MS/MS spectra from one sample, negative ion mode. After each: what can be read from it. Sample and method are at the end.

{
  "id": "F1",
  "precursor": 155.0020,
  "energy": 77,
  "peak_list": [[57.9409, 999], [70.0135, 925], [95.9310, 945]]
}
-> Ion formula probably C3H7O5S-. This scan alone may not settle the call. Retention 1.2 min.

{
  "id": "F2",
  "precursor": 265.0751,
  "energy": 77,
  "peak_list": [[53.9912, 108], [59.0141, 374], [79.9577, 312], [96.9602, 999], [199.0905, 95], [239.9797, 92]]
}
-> Ion formula probably C10H17O6S-. Confidence 0.72. Retention 1.2 min.
Peaks:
  96.9602 HO4S- loss of C10H16O2
  59.0141 C2H3O2-

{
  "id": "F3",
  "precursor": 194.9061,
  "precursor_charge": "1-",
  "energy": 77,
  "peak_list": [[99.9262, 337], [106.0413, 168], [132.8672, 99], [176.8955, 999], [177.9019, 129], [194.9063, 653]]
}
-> Reads as inorganic or metal-containing ion. Confidence 0.80. Retention 1.2 min.

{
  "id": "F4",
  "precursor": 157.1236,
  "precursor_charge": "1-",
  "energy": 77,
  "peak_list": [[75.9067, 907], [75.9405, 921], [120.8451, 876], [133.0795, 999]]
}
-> The ion is C9H17O2-. Much of the strong signal is not assigned to this ion. Retention 1.2 min.

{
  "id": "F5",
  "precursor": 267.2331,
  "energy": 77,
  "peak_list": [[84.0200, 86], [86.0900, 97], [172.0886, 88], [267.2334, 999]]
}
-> Ion formula probably C17H31O2-. Possibly formed in the source. Retention 1.2 min.

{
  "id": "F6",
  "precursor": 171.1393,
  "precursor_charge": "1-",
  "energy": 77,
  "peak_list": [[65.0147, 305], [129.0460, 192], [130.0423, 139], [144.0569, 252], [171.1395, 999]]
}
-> Ion formula probably C10H19O2-. The spectrum may be mixed. Retention 1.2 min.

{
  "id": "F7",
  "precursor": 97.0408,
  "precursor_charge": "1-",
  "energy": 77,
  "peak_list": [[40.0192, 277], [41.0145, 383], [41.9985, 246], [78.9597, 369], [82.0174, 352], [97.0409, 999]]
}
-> Likely formula C4H6N2O ([M-H]-, ion C4H5N2O-). Confidence 0.71. Retention 1.2 min.
Peaks:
  97.0409 precursor
  82.0174 C3H2N2O-•
  41.9985 CNO- loss of C3H5N
  40.0192 C2H2N- loss of C2H3NO
Possible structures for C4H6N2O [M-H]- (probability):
  10% 2-methyl-1H-pyrazol-3-one, Cn1[nH]ccc1=O
  6% 1-methylimidazol-4-ol, Cn1cnc(O)c1
  5% 3-methyl-1H-imidazol-2-one, Cn1cc[nH]c1=O
  79% none of these

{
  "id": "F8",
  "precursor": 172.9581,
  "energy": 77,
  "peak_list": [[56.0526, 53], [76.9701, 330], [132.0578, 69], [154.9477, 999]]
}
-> Ion formula probably C2H5O5S2-. This scan alone may not settle the call. Confidence 0.75. Retention 1.2 min.
Peaks:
  154.9477 C2H3O4S2- loss of H2O
  76.9701 CHO2S- loss of CH4O3S

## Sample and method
Sample origin: Escherichia coli
Mass spectrometer: Thermo Orbitrap Exploris 240
Dose: 4x MIC
Strain: clinical isolate
Time: 4 h
Material: bacterial cell pellet
Dataset: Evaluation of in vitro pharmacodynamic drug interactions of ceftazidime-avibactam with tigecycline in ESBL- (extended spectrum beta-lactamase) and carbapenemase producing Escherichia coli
